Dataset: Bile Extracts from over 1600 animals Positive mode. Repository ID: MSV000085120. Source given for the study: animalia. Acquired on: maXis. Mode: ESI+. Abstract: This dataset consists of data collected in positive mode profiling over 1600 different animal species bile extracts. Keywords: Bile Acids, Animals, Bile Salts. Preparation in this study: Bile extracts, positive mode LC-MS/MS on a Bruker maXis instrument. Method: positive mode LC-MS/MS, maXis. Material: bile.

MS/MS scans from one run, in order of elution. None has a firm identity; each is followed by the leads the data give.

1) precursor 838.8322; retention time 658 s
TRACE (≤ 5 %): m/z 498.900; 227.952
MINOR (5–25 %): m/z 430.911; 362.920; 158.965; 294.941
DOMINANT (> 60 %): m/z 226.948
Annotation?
Probably not a sample metabolite as such: salt cluster ion, C12H8O20F6Na11+.

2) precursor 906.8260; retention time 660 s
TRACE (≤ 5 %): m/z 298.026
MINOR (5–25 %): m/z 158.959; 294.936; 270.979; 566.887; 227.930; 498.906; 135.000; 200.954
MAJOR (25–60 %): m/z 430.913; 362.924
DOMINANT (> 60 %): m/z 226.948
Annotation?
Probably not a sample metabolite as such: salt cluster ion, C13H13O26Na14+.

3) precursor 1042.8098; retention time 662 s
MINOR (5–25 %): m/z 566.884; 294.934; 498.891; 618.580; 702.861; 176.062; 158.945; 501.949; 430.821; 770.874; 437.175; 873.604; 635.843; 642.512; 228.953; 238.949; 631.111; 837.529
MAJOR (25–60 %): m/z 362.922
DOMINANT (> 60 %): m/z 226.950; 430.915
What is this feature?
Probably not a sample metabolite as such: salt cluster ion, C15H11O26F6Na14+.

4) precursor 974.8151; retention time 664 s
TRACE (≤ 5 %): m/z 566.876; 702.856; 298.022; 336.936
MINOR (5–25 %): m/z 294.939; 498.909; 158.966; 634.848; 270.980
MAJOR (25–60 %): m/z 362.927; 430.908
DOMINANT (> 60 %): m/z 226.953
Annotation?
Ion formula probably C63H108NO6+. This scan alone may not settle the call. Much of the strong signal is not assigned to this ion.

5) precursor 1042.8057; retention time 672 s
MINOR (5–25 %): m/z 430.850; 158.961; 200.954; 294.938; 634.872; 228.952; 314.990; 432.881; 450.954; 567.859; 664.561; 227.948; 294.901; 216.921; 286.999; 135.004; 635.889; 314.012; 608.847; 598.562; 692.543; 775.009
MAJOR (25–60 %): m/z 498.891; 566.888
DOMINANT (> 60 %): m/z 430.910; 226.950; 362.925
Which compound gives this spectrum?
Probably not a sample metabolite as such: salt cluster ion, C15H13O28F3Na15+.

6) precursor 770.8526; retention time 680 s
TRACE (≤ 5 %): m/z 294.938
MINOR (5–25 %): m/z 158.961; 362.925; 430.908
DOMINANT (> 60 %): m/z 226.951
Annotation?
Probably not a sample metabolite as such: salt cluster ion, C11H7O18F6Na10+.

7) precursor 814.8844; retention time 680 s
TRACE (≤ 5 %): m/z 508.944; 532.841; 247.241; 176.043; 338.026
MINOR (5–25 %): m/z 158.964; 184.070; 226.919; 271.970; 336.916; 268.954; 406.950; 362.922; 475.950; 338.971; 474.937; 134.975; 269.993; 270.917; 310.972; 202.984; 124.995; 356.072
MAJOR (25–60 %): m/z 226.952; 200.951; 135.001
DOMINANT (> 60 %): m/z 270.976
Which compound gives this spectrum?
Probably not a sample metabolite as such: salt cluster ion, C12H21N2O22PNa7K2+.

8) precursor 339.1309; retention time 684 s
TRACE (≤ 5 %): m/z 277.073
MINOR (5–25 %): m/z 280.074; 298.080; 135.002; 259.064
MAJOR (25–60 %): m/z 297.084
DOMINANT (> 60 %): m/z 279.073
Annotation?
Ion formula probably C17H18F3N2O2+.
Peaks: 259.064 = C14H9F2N2O+ (loss of C3H9FO); 279.073 = C14H10F3N2O+ (loss of C3H8O); 297.084 = C14H12F3N2O2+ (loss of C3H6)
Possible structures for C17H17F3N2O2 [M+H]+ (probability): 24% Cc1c(Nc2ncccc2C(=O)OC(C)C)cccc1C(F)(F)F; 76% not listed

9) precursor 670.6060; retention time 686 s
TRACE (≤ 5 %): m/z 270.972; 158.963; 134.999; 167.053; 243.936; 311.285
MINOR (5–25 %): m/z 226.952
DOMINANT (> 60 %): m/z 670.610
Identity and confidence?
Composition C42H81NNaO3+; not identified further. Another ion of the same compound would help confirm this.

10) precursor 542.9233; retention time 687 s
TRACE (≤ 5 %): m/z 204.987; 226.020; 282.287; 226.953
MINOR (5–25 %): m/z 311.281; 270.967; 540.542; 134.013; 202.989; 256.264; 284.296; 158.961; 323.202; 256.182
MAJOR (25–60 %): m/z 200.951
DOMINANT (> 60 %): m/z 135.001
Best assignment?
Likely inorganic or metal-containing ion. This scan alone may not settle the call.

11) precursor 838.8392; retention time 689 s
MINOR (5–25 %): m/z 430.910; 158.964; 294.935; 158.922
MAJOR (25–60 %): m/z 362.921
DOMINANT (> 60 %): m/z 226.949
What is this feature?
Probably not a sample metabolite as such: salt cluster ion, C12H8O20F6Na11+.

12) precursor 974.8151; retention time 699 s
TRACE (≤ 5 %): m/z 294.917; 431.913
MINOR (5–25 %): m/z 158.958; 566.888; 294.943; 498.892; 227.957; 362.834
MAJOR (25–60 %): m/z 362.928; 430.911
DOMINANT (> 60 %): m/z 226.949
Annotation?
Probably not a sample metabolite as such: salt cluster ion, C14H10O24F6Na13+.

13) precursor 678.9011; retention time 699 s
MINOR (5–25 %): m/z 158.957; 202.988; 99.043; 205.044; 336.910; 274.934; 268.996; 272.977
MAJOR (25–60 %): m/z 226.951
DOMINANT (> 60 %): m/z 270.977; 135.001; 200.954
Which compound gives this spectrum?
Likely inorganic or metal-containing ion.

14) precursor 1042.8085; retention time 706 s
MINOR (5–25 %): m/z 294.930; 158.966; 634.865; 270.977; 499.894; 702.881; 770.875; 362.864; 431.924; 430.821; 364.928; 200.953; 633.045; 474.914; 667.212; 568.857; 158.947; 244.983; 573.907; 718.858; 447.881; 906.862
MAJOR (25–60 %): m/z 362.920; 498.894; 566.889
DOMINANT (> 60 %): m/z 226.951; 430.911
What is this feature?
Probably not a sample metabolite as such: salt cluster ion, C15H13O28F3Na15+.

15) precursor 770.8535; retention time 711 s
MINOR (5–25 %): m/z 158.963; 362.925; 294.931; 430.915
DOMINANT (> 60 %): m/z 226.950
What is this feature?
Probably not a sample metabolite as such: salt cluster ion, C11H7O18F6Na10+. This scan alone may not settle the call.

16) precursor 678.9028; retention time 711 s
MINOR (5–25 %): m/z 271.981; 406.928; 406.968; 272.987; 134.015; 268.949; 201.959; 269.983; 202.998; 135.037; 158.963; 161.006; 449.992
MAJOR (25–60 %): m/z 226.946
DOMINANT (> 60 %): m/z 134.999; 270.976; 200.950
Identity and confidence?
Likely inorganic or metal-containing ion.
